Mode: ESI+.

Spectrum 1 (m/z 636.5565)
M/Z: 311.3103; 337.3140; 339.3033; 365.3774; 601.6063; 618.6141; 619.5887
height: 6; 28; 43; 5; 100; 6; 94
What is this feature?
The ion is C39H74NO5+. This scan alone may not settle the call. Some main peaks are unassigned, so the spectrum may be mixed. Elutes at 22.7 min.

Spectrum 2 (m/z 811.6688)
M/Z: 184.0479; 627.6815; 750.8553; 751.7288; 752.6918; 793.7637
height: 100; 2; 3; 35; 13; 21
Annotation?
The ion is C47H92N2O6P+. This scan alone may not settle the call. Elutes at 22.7 min.

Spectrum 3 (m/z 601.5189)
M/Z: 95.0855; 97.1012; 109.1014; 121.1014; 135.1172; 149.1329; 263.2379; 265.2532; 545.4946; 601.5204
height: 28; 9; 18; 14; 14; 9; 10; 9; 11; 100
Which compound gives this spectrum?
Ion C39H69O4+, likely [M+H-H2O]+ of C39H70O5; structure open. Elutes at 22.7 min.
Fragment ions: 95.0855 C7H11+; 97.1012 C7H13+; 109.1014 C8H13+; 121.1014 C9H13+; 135.1172 C10H15+; 149.1329 C11H17+; 263.2379 C18H31O+; 265.2532 C18H33O+; 545.4946 C36H65O3+ (C3H4O lost); 601.5204 precursor

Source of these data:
Source: Homo sapiens
Instrument: LTQ Orbitrap Velos
Run details: treatment: mock infection (no virus); method: lipidomics LC-MS/MS positive mode, LTQ Orbitrap Velos; material: hepatocarcinoma cell line cells; time: 0 h; extract: chloroform/methanol lipid phase (MPLEx)
Dataset: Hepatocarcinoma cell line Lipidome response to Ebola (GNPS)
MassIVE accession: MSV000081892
